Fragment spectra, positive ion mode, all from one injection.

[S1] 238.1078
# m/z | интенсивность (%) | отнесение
55.0548 | 12 | C4H7+
85.0650 | 7 | C5H9O+
101.0599 | 20 | C5H9O2+
110.0603 | 18 | C6H8NO+
136.0762 | 100 | C8H10NO+
139.0871 | 16 | 
140.0347 | 29 | C6H6NO3+ (C6H10O lost)
140.0715 | 14 | C7H10NO2+ (C5H6O2 lost)
165.0549 | 47 | C9H9O3+ (C3H7NO lost)
182.0817 | 68 | C9H12NO3+ (C3H4O lost)
192.1023 | 9 | C11H14NO2+ (CH2O2 lost)
193.0978 | 44 | 
193.9307 | 8 | 
194.0819 | 9 | C10H12NO3+ (C2H4O lost)
194.1181 | 10 | C11H16NO2+ (CO2 lost)
220.0971 | 52 | C12H14NO3+ (H2O lost)
221.1286 | 7 | 
238.1077 | 89 | C12H16NO4+ (precursor)
Identity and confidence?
[M+H]+ of C12H15NO4; best candidate, uncertain: 3-(4-hydroxyphenyl)-2-(propanoylamino)propanoic acid, CCC(=O)NC(Cc1ccc(O)cc1)C(=O)O. Estimated probability 0.52.
Ranked candidates for C12H15NO4 [M+H]+: 3-(4-hydroxyphenyl)-2-(propanoylamino)propanoic acid, CCC(=O)NC(Cc1ccc(O)cc1)C(=O)O: 0.52; none of these: 0.48

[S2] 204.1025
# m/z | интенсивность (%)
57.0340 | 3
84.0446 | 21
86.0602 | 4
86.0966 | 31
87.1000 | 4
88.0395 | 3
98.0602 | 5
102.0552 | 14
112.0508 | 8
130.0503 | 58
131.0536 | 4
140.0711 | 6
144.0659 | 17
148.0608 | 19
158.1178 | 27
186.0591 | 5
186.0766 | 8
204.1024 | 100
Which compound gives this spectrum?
Fragments with one fitting formula: 98.0602 C5H8NO+, 86.0602 C4H8NO+, 84.0446 C4H6NO+, 57.0340 C3H5O+. Commonly read as 84.0446 (glutamate or glutamine fragment), though other structures fit. Formula: undetermined. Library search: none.

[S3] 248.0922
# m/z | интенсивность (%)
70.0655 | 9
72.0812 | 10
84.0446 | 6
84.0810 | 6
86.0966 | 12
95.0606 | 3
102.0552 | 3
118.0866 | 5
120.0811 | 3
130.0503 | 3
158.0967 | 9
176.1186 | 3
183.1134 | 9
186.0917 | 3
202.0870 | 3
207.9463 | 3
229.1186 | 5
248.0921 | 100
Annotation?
Tentative composition C13H14NO4+.

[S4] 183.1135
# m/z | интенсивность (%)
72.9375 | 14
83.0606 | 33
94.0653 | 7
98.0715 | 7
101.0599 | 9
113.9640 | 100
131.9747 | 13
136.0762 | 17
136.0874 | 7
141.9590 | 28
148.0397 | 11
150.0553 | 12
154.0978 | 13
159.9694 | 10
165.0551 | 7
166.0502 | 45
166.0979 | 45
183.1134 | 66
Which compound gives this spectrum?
Ion formula C9H15N2O2+; adduct and structure open. Possibly formed in the source. Much of the strong signal is not assigned to this ion.

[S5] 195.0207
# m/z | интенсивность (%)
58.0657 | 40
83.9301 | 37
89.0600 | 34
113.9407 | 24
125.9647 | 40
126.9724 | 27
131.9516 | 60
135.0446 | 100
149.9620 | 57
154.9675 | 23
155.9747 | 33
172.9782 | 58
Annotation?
Reads as inorganic or metal-containing ion. Estimated probability 0.65.

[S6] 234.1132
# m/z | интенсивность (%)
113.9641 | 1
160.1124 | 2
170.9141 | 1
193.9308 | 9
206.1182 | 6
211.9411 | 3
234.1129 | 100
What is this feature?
Tentative composition C13H16NO3+. This ion alone may not settle the call.

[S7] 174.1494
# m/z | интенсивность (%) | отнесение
58.0657 | 5 | C3H8N+
60.0449 | 5 | C2H6NO+
60.0813 | 16 | C3H10N+
70.0655 | 8 | C4H8N+
72.0812 | 7 | C4H10N+
86.0603 | 5 | C4H8NO+ (C5H12O lost)
87.0443 | 7 | C4H7O2+ (C5H13N lost)
100.0759 | 9 | C5H10NO+ (C4H10O lost)
101.0599 | 14 | C5H9O2+ (C4H11N lost)
111.0444 | 12 | 
112.0760 | 8 | C6H10NO+ (C3H10O lost)
116.0709 | 6 | C5H10NO2+ (C4H10 lost)
128.0710 | 17 | 
130.0867 | 12 | C6H12NO2+ (C3H8 lost)
156.0658 | 5 | 
156.1022 | 5 | 
159.0767 | 8 | 
174.1493 | 100 | C9H20NO2+ (precursor)
What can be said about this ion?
Ion formula C9H20NO2+; adduct and structure open. Estimated probability 0.94.

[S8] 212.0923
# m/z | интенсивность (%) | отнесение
70.0656 | 37 | C4H8N+
82.0654 | 27 | C5H8N+
87.0443 | 38 | C4H7O2+
108.0447 | 23 | C6H6NO+
125.0714 | 45 | 
126.0554 | 37 | C6H8NO2+ (C4H6O2 lost)
140.0712 | 21 | C7H10NO2+ (C3H4O2 lost)
166.0867 | 24 | C9H12NO2+ (CH2O2 lost)
168.0660 | 22 | C8H10NO3+ (C2H4O lost)
170.0803 | 19 | 
184.0611 | 27 | C8H10NO4+ (C2H4 lost)
185.1039 | 57 | 
193.9307 | 26 | 
194.0820 | 42 | C10H12NO3+ (H2O lost)
194.0932 | 46 | 
195.1137 | 43 | 
196.0976 | 18 | 
212.0923 | 100 | C10H14NO4+ (precursor)
Which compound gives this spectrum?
Ion formula C10H14NO4+; adduct and structure open. Estimated probability 0.99.

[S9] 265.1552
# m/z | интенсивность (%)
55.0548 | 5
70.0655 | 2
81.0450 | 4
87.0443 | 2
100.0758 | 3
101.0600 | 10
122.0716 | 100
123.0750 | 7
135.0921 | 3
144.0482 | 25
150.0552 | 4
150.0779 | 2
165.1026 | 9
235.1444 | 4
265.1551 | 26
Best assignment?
Tentative composition C14H21N2O3+. This spectrum alone may not be enough to confirm it.

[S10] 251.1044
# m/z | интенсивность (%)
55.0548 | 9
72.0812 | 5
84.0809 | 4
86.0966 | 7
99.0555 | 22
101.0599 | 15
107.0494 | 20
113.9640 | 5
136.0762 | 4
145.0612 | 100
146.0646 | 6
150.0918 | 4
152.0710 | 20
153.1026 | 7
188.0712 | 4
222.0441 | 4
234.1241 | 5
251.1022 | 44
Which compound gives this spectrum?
Fragments with one fitting formula: 153.1026 C8H13N2O+, 152.0710 C8H10NO2+, 145.0612 C5H9N2O3+, 107.0494 C7H7O+, 101.0599 C5H9O2+, 99.0555 C4H7N2O+, 86.0966 C5H12N+, 55.0548 C4H7+. Formula: undetermined. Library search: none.

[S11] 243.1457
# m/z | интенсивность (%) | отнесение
70.0656 | 9 | C4H8N+
84.0811 | 5 | C5H10N+
87.0443 | 5 | C4H7O2+
100.0759 | 5 | C5H10NO+
116.0710 | 5 | C5H10NO2+
126.0918 | 6 | C7H12NO+
128.0711 | 5 | C6H10NO2+
146.0929 | 19 | C5H12N3O2+ (C5H7NO lost)
152.0710 | 10 | C8H10NO2+ (C2H9N3O lost)
156.0659 | 6 | C7H10NO3+ (C3H9N3 lost)
158.0928 | 7 | C6H12N3O2+ (C4H7NO lost)
180.0661 | 6 | 
196.0976 | 5 | 
198.0769 | 14 | 
225.1237 | 7 | 
225.1349 | 4 | C10H17N4O2+ (H2O lost)
226.0714 | 7 | 
243.1456 | 100 | C10H19N4O3+ (precursor)
What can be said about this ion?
Ion C10H19N4O3+, likely [M+H]+ of C10H18N4O3; structure open. Estimated probability 0.75.

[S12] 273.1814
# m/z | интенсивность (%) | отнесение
70.0655 | 25 | C4H8N+
72.0811 | 16 | C4H10N+
84.0446 | 10 | C4H6NO+
84.0810 | 71 | C5H10N+
86.0966 | 23 | C5H12N+
112.0760 | 45 | C6H10NO+
116.0709 | 21 | C5H10NO2+
128.0710 | 8 | C6H10NO2+
129.1026 | 14 | C6H13N2O+
130.0503 | 7 | C5H8NO3+
130.0867 | 75 | C6H12NO2+
140.0711 | 100 | C7H10NO2+
140.1074 | 17 | C8H14NO+
185.1290 | 15 | C9H17N2O2+ (C4H8O2 lost)
203.1395 | 19 | C9H19N2O3+ (C4H6O lost)
242.1137 | 7 | 
257.1861 | 8 | 
273.1811 | 42 | C13H25N2O4+ (precursor)
What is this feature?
Ion C13H25N2O4+, likely [M+H]+ of C13H24N2O4; structure open. Likely class: Carboxylic acids and derivatives. Estimated probability 0.83.

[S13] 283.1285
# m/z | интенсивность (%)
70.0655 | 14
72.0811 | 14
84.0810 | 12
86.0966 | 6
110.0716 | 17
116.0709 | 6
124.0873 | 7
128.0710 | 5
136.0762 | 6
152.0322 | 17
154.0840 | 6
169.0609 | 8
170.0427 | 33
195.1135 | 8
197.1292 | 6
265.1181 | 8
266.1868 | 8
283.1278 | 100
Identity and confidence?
Losses from the precursor: H2O to 265.1181, C3H2O3 to 197.1292. Fragments with one fitting formula: 169.0609 C7H9N2O3+, 136.0762 C8H10NO+, 128.0710 C6H10NO2+, 124.0873 C6H10N3+, 116.0709 C5H10NO2+, 110.0716 C5H8N3+, 86.0966 C5H12N+, 84.0810 C5H10N+, 72.0811 C4H10N+, 70.0655 C4H8N+. Commonly read as 136.0762 (tyrosine immonium), 110.0716 (histidine immonium), 86.0966 (leucine or isoleucine immonium), though other structures fit. Formula: undetermined. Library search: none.

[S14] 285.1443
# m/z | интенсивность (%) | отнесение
70.0655 | 14 | C4H8N+
72.0812 | 3 | C4H10N+
84.0810 | 5 | C5H10N+
86.0966 | 3 | C5H12N+
116.0709 | 4 | C5H10NO2+
141.1027 | 4 | C7H13N2O+
142.0867 | 28 | C7H12NO2+
153.0411 | 9 | 
169.0975 | 3 | C8H13N2O2+
197.0928 | 27 | C9H13N2O3+ (C4H8O2 lost)
211.1083 | 5 | C10H15N2O3+ (C3H6O2 lost)
215.1394 | 7 | C10H19N2O3+ (C3H2O2 lost)
226.1315 | 12 | C11H18N2O3+•
227.1396 | 3 | C11H19N2O3+ from *NC1=C(OC)C(=NC=CC)CC(O)(CO)C1
241.0822 | 16 | C10H13N2O5+ (C3H8 lost)
269.1135 | 7 | C12H17N2O5+ (CH4 lost)
270.1214 | 14 | C12H18N2O5+•
285.1448 | 100 | C13H21N2O5+ (precursor)
Annotation?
Likely Palythene, CC=CN=C1CC(O)(CO)CC(NCC(=O)O)=C1OC (C13H20N2O5, [M+H]+). Likely class: Carboxylic acids and derivatives. Estimated probability 0.72.
Ranked candidates for C13H20N2O5 [M+H]+: Palythene, CC=CN=C1CC(O)(CO)CC(NCC(=O)O)=C1OC: 0.72; COC1=C(NCC(=O)O)CCCCCC1=NCC(=O)O: 0.04; none of these: 0.24

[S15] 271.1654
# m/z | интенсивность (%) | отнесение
70.0656 | 42 | C4H8N+
72.0812 | 14 | C4H10N+
84.0446 | 9 | C4H6NO+
84.0811 | 24 | C5H10N+
86.0967 | 16 | C5H12N+
101.0600 | 11 | C5H9O2+
116.0710 | 16 | C5H10NO2+
127.0395 | 32 | C6H7O3+
127.0871 | 19 | C6H11N2O+
130.0868 | 16 | C6H12NO2+
155.0819 | 12 | C7H11N2O2+
158.0927 | 12 | 
180.1137 | 14 | 
198.0922 | 17 | 
239.1141 | 10 | 
253.1183 | 10 | 
253.1552 | 17 | C13H21N2O3+ (H2O lost)
271.1656 | 100 | C13H23N2O4+ (precursor)
Annotation?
Tentative composition C13H23N2O4+. This ion alone may not settle the call. Estimated probability 0.82.

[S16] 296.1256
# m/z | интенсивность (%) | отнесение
70.0655 | 31 | C4H8N+
84.0810 | 64 | C5H10N+
85.0398 | 41 | C3H5N2O+
86.0966 | 18 | C5H12N+
87.0555 | 36 | C3H7N2O+
101.0599 | 19 | C5H9O2+
120.0811 | 18 | C8H10N+
122.0716 | 50 | C6H8N3+
129.1026 | 17 | C6H13N2O+
130.0867 | 17 | C6H12NO2+
136.0762 | 91 | C8H10NO+
152.0570 | 100 | 
165.0549 | 59 | C9H9O3+
182.0817 | 61 | C9H12NO3+
216.0658 | 46 | C12H10NO3+ (CH8N2O2 lost)
237.0871 | 31 | C11H13N2O4+ (C2H5NO lost)
262.0714 | 36 | 
279.0977 | 14 | C13H15N2O5+ (NH3 lost)
What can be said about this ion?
Ion formula C13H18N3O5+; adduct and structure open. Estimated probability 1.00.

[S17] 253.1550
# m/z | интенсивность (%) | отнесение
60.0449 | 36 | C2H6NO+
84.0809 | 4 | C5H10N+
101.0600 | 6 | C5H9O2+
120.0811 | 43 | C8H10N+
121.0844 | 4 | 
140.0347 | 19 | C6H6NO3+
140.0686 | 9 | 
148.1124 | 10 | C10H14N+
154.0842 | 11 | 
166.0866 | 61 | C9H12NO2+ (C4H9NO lost)
167.0896 | 6 | 
175.1237 | 6 | C11H15N2+ (C2H6O3 lost)
184.9301 | 4 | 
207.1133 | 16 | C11H15N2O2+ (C2H6O lost)
209.1286 | 5 | C11H17N2O2+ (C2H4O lost)
236.1281 | 8 | C13H18NO3+ (NH3 lost)
237.1233 | 5 | C12H17N2O3+ (CH4 lost)
253.1539 | 100 | C13H21N2O3+ (precursor)
Best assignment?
Tentative composition C13H21N2O3+. This spectrum alone may not be enough to confirm it. Estimated probability 0.70.

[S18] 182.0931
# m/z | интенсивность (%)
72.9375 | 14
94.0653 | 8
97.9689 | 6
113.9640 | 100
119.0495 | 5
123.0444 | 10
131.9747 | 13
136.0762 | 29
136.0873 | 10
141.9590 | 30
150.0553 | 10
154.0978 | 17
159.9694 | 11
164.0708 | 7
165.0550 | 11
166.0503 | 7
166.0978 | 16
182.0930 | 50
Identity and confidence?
Tentative composition C8H12N3O2+. This spectrum alone may not be enough to confirm it. Much of the strong signal is not assigned to this ion.

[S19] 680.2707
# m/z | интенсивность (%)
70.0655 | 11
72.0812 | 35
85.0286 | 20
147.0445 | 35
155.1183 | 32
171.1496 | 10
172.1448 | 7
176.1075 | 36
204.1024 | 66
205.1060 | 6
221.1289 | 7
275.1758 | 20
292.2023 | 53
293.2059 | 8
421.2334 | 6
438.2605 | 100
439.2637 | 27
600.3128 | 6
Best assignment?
Fragments with one fitting formula: 172.1448 C8H18N3O+, 171.1496 C9H19N2O+, 155.1183 C8H15N2O+, 85.0286 C4H5O2+, 72.0812 C4H10N+, 70.0655 C4H8N+. Formula candidates: C33H42N7O5S2+ 0.10. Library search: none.

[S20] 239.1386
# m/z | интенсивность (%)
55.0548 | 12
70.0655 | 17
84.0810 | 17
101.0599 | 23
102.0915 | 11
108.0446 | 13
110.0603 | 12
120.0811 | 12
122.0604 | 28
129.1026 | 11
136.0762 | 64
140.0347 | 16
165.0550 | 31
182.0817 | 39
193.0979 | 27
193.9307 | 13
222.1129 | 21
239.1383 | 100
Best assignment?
Losses from the precursor: NH3 to 222.1129, C2H6O to 193.0979. Formula candidates: C12H19N2O3+ 0.90. The first would be C12H18N2O3 as [M+H]+. If C12H19N2O3+: fragments: 222.1129 C12H16NO3+, 193.0979 C10H13N2O2+, 182.0817 C9H12NO3+, 165.0550 C9H9O3+, 140.0347 C6H6NO3+, 136.0762 C8H10NO+, 129.1026 C6H13N2O+, 122.0604 C7H8NO+, 120.0811 C8H10N+, 110.0603 C6H8NO+, 108.0446 C6H6NO+, 102.0915 C5H12NO+, 101.0599 C5H9O2+, 84.0810 C5H10N+, 70.0655 C4H8N+, 55.0548 C4H7+. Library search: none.

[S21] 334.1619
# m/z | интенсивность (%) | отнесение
60.0449 | 7 | C2H6NO+
70.0655 | 6 | C4H8N+
72.0812 | 4 | 
74.0604 | 5 | C3H8NO+
84.0810 | 9 | C5H10N+
86.0966 | 38 | C5H12N+
87.0555 | 9 | C3H7N2O+
101.0712 | 6 | C4H9N2O+
128.1074 | 4 | C7H14NO+
143.1183 | 3 | 
173.1289 | 100 | C8H17N2O2+
174.1323 | 9 | 
187.1447 | 41 | C9H19N2O2+
188.1481 | 4 | 
189.0875 | 5 | C7H13N2O4+
201.1241 | 22 | C9H17N2O3+
215.1394 | 7 | C10H19N2O3+
217.0823 | 4 | 
Which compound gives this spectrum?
Ion C13H24N3O7+, likely [M+H]+ of C13H23N3O7; structure open. Likely class: Polypeptides. Estimated probability 0.98.
Ranked candidates for C13H23N3O7 [M+H]+: Ser-Leu-Asp, CC(C)CC(NC(=O)C(N)CO)C(=O)NC(CC(=O)O)C(=O)O: 0.11; Ser-Ile-Asp, CCC(C)C(NC(=O)C(N)CO)C(=O)NC(CC(=O)O)C(=O)O: 0.03; none of these: 0.86

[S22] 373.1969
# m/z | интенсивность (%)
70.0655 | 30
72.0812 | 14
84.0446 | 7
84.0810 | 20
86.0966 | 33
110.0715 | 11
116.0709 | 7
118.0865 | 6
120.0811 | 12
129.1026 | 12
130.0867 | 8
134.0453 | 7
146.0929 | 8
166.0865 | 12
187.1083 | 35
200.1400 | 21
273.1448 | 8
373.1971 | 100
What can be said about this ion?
Fragments with one fitting formula: 146.0929 C5H12N3O2+, 130.0867 C6H12NO2+, 129.1026 C6H13N2O+, 120.0811 C8H10N+, 118.0865 C5H12NO2+, 116.0709 C5H10NO2+, 110.0715 C5H8N3+, 86.0966 C5H12N+, 84.0810 C5H10N+, 84.0446 C4H6NO+, 72.0812 C4H10N+, 70.0655 C4H8N+. Commonly read as 120.0811 (phenylalanine immonium), 110.0715 (histidine immonium), 86.0966 (leucine or isoleucine immonium), though other structures fit. Formula candidates: C17H29N2O7+ 0.14. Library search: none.

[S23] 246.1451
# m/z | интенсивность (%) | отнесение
69.0703 | 23 | C5H9+
86.0966 | 85 | C5H12N+
87.0555 | 56 | C3H7N2O+
98.0238 | 22 | C4H4NO2+
100.0759 | 20 | C5H10NO+
101.0599 | 20 | C5H9O2+
104.0530 | 18 | 
110.0239 | 17 | C5H4NO2+
116.0709 | 21 | C5H10NO2+
132.1024 | 48 | C6H14NO2+
141.1027 | 75 | C7H13N2O+
143.1183 | 18 | C7H15N2O+
166.0866 | 92 | C9H12NO2+ (CH8N2O2 lost)
187.1082 | 55 | C8H15N2O3+ (C2H5NO lost)
200.1400 | 30 | C9H18N3O2+ (CH2O2 lost)
212.0922 | 97 | 
229.1186 | 42 | C10H17N2O4+ (NH3 lost)
246.1448 | 100 | C10H20N3O4+ (precursor)
Identity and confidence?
Ion C10H20N3O4+, likely [M+H]+ of C10H19N3O4; structure open. Estimated probability 0.96.
Ranked candidates for C10H19N3O4 [M+H]+: Asparaginyl-Isoleucine, CCC(C)C(NC(=O)C(N)CC(N)=O)C(=O)O: 0.18; Asn-Leu, CC(C)CC(NC(=O)C(N)CC(N)=O)C(=O)O: 0.04; none of these: 0.78

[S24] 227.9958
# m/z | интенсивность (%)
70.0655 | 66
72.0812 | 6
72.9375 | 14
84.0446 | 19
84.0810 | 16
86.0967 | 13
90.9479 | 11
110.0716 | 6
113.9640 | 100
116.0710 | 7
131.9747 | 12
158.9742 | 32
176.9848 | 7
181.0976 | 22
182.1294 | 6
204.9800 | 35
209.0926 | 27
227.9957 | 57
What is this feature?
Formula: undetermined. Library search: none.

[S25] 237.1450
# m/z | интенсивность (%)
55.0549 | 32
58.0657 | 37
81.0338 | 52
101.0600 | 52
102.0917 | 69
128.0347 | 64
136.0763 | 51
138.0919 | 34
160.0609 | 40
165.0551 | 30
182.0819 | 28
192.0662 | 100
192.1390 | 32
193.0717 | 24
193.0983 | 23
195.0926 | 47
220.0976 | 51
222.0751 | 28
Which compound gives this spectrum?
Fragments with one fitting formula: 102.0917 C5H12NO+, 101.0600 C5H9O2+, 58.0657 C3H8N+, 55.0549 C4H7+. Formula: undetermined. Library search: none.
